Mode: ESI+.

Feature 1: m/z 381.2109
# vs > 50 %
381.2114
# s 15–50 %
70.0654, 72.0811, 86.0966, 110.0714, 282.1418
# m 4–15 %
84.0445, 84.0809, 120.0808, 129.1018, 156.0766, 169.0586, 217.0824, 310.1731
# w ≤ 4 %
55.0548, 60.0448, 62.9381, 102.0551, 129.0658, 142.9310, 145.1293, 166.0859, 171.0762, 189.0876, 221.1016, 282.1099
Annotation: Likely formula C16H30N4O5 ([M+Na]+, ion C16H30N4NaO5+). This scan alone may not settle the call. Eluted at 1.4 min.
Possible structures for C16H30N4O5 [M+Na]+ (probability): Ile-Gln-Val, CCC(C)C(N)C(=O)NC(CCC(N)=O)C(=O)NC(C(=O)O)C(C)C (11%) | other (89%)
Peaks: 55.0548 = C4H7+ | 60.0448 = C2H6NO+ | 70.0654 = C4H8N+ | 72.0811 = C4H10N+ | 84.0445 = C4H6NO+ | 84.0809 = C5H10N+ | 86.0966 = C5H12N+ | 102.0551 = C4H8NO2+ | 110.0714 = C5H8N3+ | 120.0808 = C8H10N+ | 129.0658 = C5H9N2O2+ | 156.0766 = C6H10N3O2+ | 166.0859 = C9H12NO2+ | 169.0586 = C5H10N2NaO3+ | 171.0762 = C7H11N2O3+ | 189.0876 = C7H13N2O4+ (C9H17N2NaO lost) | 217.0824 = C8H13N2O5+ (C8H17N2Na lost) | 221.1016 = C8H14N4NaO2+ (C8H16O3 lost) | 282.1418 = C11H21N3NaO4+ (C5H9NO lost) | 310.1731 = C13H25N3NaO4+ (C3H5NO lost) | 381.2114 = C16H30N4NaO5+ (precursor)

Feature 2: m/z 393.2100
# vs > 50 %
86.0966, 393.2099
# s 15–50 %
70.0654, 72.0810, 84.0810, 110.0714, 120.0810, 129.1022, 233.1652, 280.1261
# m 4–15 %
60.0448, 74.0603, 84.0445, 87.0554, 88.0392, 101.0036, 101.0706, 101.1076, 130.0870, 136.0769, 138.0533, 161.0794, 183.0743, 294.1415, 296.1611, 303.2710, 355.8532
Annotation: Tentative composition C17H30N4NaO5+. Another ion of the same compound would help confirm this. Eluted at 1.4 min.
Peaks: 60.0448 = C2H6NO+ | 70.0654 = C4H8N+ | 72.0810 = C4H10N+ | 74.0603 = C3H8NO+ | 84.0445 = C4H6NO+ | 84.0810 = C5H10N+ | 86.0966 = C5H12N+ | 87.0554 = C3H7N2O+ | 88.0392 = C3H6NO2+ | 101.0706 = C4H9N2O+ | 101.1076 = C5H13N2+ | 110.0714 = C5H8N3+ | 120.0810 = C8H10N+ | 130.0870 = C6H12NO2+ | 138.0533 = C5H9NNaO2+ | 161.0794 = C6H10N4Na+ | 183.0743 = C6H12N2NaO3+ | 233.1652 = C14H21N2O+ (C3H9N2NaO4 lost) | 280.1261 = C11H19N3NaO4+ (C6H11NO lost) | 294.1415 = C12H21N3NaO4+ (C5H9NO lost) | 296.1611 = C14H22N3O4+ (C3H8NNaO lost) | 393.2099 = C17H30N4NaO5+ (precursor)

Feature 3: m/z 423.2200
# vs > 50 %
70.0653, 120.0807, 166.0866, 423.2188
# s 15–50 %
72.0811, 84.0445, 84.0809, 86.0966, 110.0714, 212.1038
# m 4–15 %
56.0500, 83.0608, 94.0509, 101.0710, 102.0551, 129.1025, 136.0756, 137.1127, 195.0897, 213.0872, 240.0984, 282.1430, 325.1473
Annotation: By mass alone: 166.0866 C9H12NO2+, 136.0756 C8H10NO+, 120.0807 C8H10N+, 110.0714 C5H8N3+, 102.0551 C4H8NO2+, 101.0710 C4H9N2O+, 86.0966 C5H12N+, 84.0809 C5H10N+, 84.0445 C4H6NO+, 83.0608 C4H7N2+, 72.0811 C4H10N+, 70.0653 C4H8N+, 56.0500 C3H6N+. Possible markers: 120.0807 (phenylalanine immonium), 110.0714 (histidine immonium), 86.0966 (leucine or isoleucine immonium). No formula scored well. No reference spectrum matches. Eluted at 1.4 min.

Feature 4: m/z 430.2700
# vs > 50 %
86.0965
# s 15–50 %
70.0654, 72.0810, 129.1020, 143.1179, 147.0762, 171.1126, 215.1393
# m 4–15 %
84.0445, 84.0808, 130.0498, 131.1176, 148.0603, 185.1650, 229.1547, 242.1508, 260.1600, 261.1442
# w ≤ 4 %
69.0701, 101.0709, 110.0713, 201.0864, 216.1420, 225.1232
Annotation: Candidate ion formulas, none certain: C24H36N3O4+ (score 0.62, explains 94%). The first would be C24H35N3O4 as [M+H]+. Under C24H36N3O4+: assigned ions: 260.1600 C11H22N3O4+, 242.1508 C11H20N3O3+, 229.1547 C11H21N2O3+, 215.1393 C10H19N2O3+, 185.1650 C10H21N2O+, 171.1126 C8H15N2O2+, 148.0603 C5H10NO4+, 147.0762 C5H11N2O3+, 143.1179 C7H15N2O+, 131.1176 C6H15N2O+, 130.0498 C5H8NO3+, 86.0965 C5H12N+, 84.0808 C5H10N+, 84.0445 C4H6NO+, 72.0810 C4H10N+, 70.0654 C4H8N+. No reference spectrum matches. Eluted at 1.4 min.

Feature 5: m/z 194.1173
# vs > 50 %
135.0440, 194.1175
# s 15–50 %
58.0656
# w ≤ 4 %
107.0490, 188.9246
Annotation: [M]+ of C11H16NO2; best candidate, uncertain: (4-carboxyphenyl)methyl-trimethylazanium, C[N+](C)(C)Cc1ccc(C(=O)O)cc1. Eluted at 1.4 min.
Possible structures for C11H16NO2 [M]+ (probability): (4-carboxyphenyl)methyl-trimethylazanium, C[N+](C)(C)Cc1ccc(C(=O)O)cc1 (58%) | (3-carboxyphenyl)methyl-trimethylazanium, C[N+](C)(C)Cc1cccc(C(=O)O)c1 (6%) | other (36%)
Peaks: 58.0656 = C3H8N+ (C8H8O2 lost) | 107.0490 = C7H7O+ (C4H9NO lost) | 135.0440 = C8H7O2+ (C3H9N lost) | 194.1175 = C11H16NO2+ (precursor)

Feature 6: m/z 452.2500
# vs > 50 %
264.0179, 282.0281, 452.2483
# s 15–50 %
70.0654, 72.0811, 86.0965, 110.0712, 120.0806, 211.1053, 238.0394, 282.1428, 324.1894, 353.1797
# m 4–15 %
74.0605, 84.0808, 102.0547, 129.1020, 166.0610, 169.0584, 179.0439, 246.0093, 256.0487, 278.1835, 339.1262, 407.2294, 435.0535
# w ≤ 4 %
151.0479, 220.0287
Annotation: Tentative composition C19H35N5NaO6+. This scan alone may not settle the call. Eluted at 1.4 min.

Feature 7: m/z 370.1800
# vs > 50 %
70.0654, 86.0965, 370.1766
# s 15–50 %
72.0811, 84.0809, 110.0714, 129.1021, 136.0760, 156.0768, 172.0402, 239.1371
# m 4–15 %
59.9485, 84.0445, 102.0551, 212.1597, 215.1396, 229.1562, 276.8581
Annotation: By mass alone: 156.0768 C6H10N3O2+, 136.0760 C8H10NO+, 110.0714 C5H8N3+, 102.0551 C4H8NO2+, 86.0965 C5H12N+, 84.0809 C5H10N+, 84.0445 C4H6NO+, 72.0811 C4H10N+, 70.0654 C4H8N+. Possible markers: 136.0760 (tyrosine immonium), 110.0714 (histidine immonium), 86.0965 (leucine or isoleucine immonium). No formula scored well. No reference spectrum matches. Eluted at 1.4 min.

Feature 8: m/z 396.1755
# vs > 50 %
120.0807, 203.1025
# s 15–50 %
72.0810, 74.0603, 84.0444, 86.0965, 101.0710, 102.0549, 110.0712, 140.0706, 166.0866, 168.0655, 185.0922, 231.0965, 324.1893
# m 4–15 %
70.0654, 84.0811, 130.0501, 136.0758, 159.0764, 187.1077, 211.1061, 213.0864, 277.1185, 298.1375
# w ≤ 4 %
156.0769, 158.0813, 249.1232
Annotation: [M+H]+ of C18H25N3O7; a weak lead is Thr-Glu-Phe, CC(O)C(N)C(=O)NC(CCC(=O)O)C(=O)NC(Cc1ccccc1)C(=O)O or something close to it. Eluted at 1.4 min.
Possible structures for C18H25N3O7 [M+H]+ (probability): Thr-Glu-Phe, CC(O)C(N)C(=O)NC(CCC(=O)O)C(=O)NC(Cc1ccccc1)C(=O)O (67%) | Glu-Thr-Phe, CC(O)C(NC(=O)C(N)CCC(=O)O)C(=O)NC(Cc1ccccc1)C(=O)O (7%) | other (26%)
Peaks: 70.0654 = C4H8N+ | 72.0810 = C4H10N+ | 74.0603 = C3H8NO+ | 84.0444 = C4H6NO+ | 84.0811 = C5H10N+ | 86.0965 = C5H12N+ | 101.0710 = C4H9N2O+ | 102.0549 = C4H8NO2+ | 110.0712 = C5H8N3+ | 120.0807 = C8H10N+ | 130.0501 = C5H8NO3+ | 136.0758 = C8H10NO+ | 140.0706 = C7H10NO2+ | 159.0764 = C6H11N2O3+ | 166.0866 = C9H12NO2+ | 168.0655 = C8H10NO3+ | 185.0922 = C8H13N2O3+ | 187.1077 = C8H15N2O3+ | 203.1025 = C8H15N2O4+ (C10H11NO3 lost) | 213.0864 = C9H13N2O4+ (C9H13NO3 lost) | 277.1185 = C14H17N2O4+ (C4H9NO3 lost)

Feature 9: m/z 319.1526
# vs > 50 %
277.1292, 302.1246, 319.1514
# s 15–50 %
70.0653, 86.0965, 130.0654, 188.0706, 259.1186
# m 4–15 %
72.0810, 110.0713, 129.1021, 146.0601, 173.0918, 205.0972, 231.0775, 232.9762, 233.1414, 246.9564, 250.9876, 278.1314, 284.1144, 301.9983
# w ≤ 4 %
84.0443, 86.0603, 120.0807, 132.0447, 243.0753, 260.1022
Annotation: Tentative composition C14H19N6O3+. This scan alone may not settle the call. Eluted at 1.4 min.
Peaks: 70.0653 = C4H8N+ | 72.0810 = C4H10N+ | 86.0965 = C5H12N+ | 110.0713 = C5H8N3+ | 130.0654 = C9H8N+ (C5H11N5O3 lost) | 146.0601 = C9H8NO+ (C5H11N5O2 lost) | 173.0918 = C7H13N2O3+ (C7H6N4 lost) | 188.0706 = C11H10NO2+ (C3H9N5O lost) | 205.0972 = C11H13N2O2+ (C3H6N4O lost) | 259.1186 = C13H15N4O2+ (CH4N2O lost) | 277.1292 = C13H17N4O3+ (CH2N2 lost) | 284.1144 = C14H14N5O2+ (H2O + NH3 lost) | 302.1246 = C14H16N5O3+ (NH3 lost) | 319.1514 = C14H19N6O3+ (precursor)

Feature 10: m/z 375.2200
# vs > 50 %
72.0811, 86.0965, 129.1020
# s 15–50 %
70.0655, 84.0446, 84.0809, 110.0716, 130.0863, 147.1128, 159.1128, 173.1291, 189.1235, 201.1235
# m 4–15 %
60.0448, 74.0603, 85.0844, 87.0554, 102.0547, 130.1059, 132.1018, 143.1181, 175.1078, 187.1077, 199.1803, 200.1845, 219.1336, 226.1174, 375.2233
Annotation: By mass alone: 159.1128 C7H15N2O2+, 147.1128 C6H15N2O2+, 143.1181 C7H15N2O+, 132.1018 C6H14NO2+, 130.0863 C6H12NO2+, 110.0716 C5H8N3+, 102.0547 C4H8NO2+, 86.0965 C5H12N+, 84.0809 C5H10N+, 84.0446 C4H6NO+, 74.0603 C3H8NO+, 72.0811 C4H10N+, 70.0655 C4H8N+, 60.0448 C2H6NO+. Possible markers: 110.0716 (histidine immonium), 86.0965 (leucine or isoleucine immonium), 84.0809 (lysine or pipecolate immonium). No formula scored well. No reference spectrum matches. Eluted at 1.4 min.

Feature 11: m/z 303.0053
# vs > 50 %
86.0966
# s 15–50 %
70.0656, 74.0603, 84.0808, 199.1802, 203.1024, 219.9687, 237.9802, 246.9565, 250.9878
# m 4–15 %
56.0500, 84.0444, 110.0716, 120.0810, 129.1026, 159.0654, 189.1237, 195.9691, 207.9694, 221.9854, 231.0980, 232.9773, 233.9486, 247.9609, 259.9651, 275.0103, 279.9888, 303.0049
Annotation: Reads as inorganic or metal-containing ion. Eluted at 1.4 min.

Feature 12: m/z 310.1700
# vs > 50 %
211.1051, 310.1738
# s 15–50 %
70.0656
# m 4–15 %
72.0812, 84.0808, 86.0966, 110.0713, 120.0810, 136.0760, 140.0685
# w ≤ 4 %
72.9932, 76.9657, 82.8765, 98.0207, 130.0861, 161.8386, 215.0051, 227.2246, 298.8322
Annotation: By mass alone: 136.0760 C8H10NO+, 130.0861 C6H12NO2+, 120.0810 C8H10N+, 110.0713 C5H8N3+, 86.0966 C5H12N+, 84.0808 C5H10N+, 72.0812 C4H10N+, 70.0656 C4H8N+. Possible markers: 86.0966 (leucine or isoleucine immonium), 70.0656 (proline immonium). No formula scored well. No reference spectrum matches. Eluted at 1.5 min.

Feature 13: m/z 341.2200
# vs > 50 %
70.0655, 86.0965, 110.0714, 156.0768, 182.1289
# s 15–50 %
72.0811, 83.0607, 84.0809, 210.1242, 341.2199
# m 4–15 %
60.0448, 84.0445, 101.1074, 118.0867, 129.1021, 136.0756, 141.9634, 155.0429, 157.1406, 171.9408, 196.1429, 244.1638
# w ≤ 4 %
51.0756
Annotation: By mass alone: 156.0768 C6H10N3O2+, 118.0867 C5H12NO2+, 110.0714 C5H8N3+, 101.1074 C5H13N2+, 86.0965 C5H12N+, 84.0809 C5H10N+, 84.0445 C4H6NO+, 83.0607 C4H7N2+, 72.0811 C4H10N+, 70.0655 C4H8N+, 60.0448 C2H6NO+. Possible markers: 110.0714 (histidine immonium), 86.0965 (leucine or isoleucine immonium), 84.0809 (lysine or pipecolate immonium). No formula scored well. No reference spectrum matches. Eluted at 1.5 min.

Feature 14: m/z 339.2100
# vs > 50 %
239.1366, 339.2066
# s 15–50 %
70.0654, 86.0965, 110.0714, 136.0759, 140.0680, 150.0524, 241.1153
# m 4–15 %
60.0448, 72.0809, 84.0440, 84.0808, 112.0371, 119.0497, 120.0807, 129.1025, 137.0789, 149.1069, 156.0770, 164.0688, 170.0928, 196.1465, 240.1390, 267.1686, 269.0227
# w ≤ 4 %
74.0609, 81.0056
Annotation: By mass alone: 136.0759 C8H10NO+, 110.0714 C5H8N3+, 86.0965 C5H12N+, 84.0808 C5H10N+, 72.0809 C4H10N+, 70.0654 C4H8N+. Possible markers: 136.0759 (tyrosine immonium), 110.0714 (histidine immonium), 86.0965 (leucine or isoleucine immonium). No formula scored well. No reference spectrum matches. Eluted at 1.5 min.

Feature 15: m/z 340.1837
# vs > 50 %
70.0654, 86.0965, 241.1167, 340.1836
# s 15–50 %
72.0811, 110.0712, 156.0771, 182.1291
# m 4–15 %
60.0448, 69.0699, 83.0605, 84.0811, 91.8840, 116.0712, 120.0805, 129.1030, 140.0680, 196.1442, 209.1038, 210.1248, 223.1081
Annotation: Likely formula C14H27N3O5 ([M+Na]+, ion C14H27N3NaO5+). Eluted at 1.5 min.
Peaks: 60.0448 = C2H6NO+ | 69.0699 = C5H9+ | 70.0654 = C4H8N+ | 72.0811 = C4H10N+ | 83.0605 = C4H7N2+ | 84.0811 = C5H10N+ | 86.0965 = C5H12N+ | 110.0712 = C5H8N3+ | 116.0712 = C5H10NO2+ | 120.0805 = C8H10N+ | 140.0680 = C5H11NNaO2+ | 156.0771 = C6H10N3O2+ (C8H17NaO3 lost) | 182.1291 = C9H16N3O+ (C5H11NaO4 lost) | 196.1442 = C10H18N3O+ (C4H9NaO4 lost) | 223.1081 = C11H15N2O3+ (C3H12NNaO2 lost) | 241.1167 = C9H18N2NaO4+ (C5H9NO lost) | 340.1836 = C14H27N3NaO5+ (precursor)

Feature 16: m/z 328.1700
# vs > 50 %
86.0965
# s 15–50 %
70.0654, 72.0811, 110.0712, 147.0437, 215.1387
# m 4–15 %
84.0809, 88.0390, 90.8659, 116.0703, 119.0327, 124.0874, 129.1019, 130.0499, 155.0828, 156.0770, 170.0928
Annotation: By mass alone: 156.0770 C6H10N3O2+, 110.0712 C5H8N3+, 86.0965 C5H12N+, 84.0809 C5H10N+, 72.0811 C4H10N+, 70.0654 C4H8N+. Possible markers: 110.0712 (histidine immonium), 86.0965 (leucine or isoleucine immonium), 70.0654 (proline immonium). Candidate ion formulas, none certain: C15H26N3O3S+ (score 0.10, explains 93%). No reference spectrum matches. Eluted at 1.5 min.

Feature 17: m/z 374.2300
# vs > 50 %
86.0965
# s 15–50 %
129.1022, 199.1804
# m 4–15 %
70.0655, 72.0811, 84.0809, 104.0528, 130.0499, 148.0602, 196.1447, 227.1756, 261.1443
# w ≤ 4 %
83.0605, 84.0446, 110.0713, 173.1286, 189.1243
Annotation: [M+H]+ of C17H31N3O6; a weak lead is Ile-Ile-Glu, CCC(C)C(N)C(=O)NC(C(=O)NC(CCC(=O)O)C(=O)O)C(C)CC or something close to it. Eluted at 1.5 min.
Possible structures for C17H31N3O6 [M+H]+ (probability): Ile-Ile-Glu, CCC(C)C(N)C(=O)NC(C(=O)NC(CCC(=O)O)C(=O)O)C(C)CC (16%) | Leu-Leu-Glu, CC(C)CC(N)C(=O)NC(CC(C)C)C(=O)NC(CCC(=O)O)C(=O)O (10%) | Ile-Leu-Glu, CCC(C)C(N)C(=O)NC(CC(C)C)C(=O)NC(CCC(=O)O)C(=O)O (7%) | Leu-Ile-Glu, CCC(C)C(NC(=O)C(N)CC(C)C)C(=O)NC(CCC(=O)O)C(=O)O (5%) | other (62%)
Peaks: 70.0655 = C4H8N+ | 72.0811 = C4H10N+ | 84.0809 = C5H10N+ | 86.0965 = C5H12N+ | 130.0499 = C5H8NO3+ | 148.0602 = C5H10NO4+ | 196.1447 = C10H18N3O+ (C7H14O5 lost) | 199.1804 = C11H23N2O+ (C6H9NO5 lost) | 227.1756 = C12H23N2O2+ (C5H9NO4 lost) | 261.1443 = C11H21N2O5+ (C6H11NO lost)

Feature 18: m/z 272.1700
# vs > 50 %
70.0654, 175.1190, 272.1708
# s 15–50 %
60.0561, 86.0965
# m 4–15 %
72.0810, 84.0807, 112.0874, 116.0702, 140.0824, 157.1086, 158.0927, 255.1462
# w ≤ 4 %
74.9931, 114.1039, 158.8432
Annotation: By mass alone: 158.0927 C6H12N3O2+, 72.0810 C4H10N+, 70.0654 C4H8N+. Possible markers: 70.0654 (proline immonium). No formula scored well. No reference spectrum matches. Eluted at 1.5 min.

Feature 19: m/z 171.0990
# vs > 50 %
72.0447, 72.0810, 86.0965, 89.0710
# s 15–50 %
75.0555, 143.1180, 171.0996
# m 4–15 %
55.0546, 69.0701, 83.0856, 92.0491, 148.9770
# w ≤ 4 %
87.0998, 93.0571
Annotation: No formula scored well. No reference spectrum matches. Eluted at 1.5 min.

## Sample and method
Source: Mus musculus
Acquired on: Q Exactive
Study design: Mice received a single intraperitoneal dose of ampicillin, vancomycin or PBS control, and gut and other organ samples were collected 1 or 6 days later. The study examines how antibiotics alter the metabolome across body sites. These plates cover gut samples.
Extract: methanol-water (1:1)
Method: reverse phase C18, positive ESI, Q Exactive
Data set: ABX 3D Mouse Plates 1-16
Accession: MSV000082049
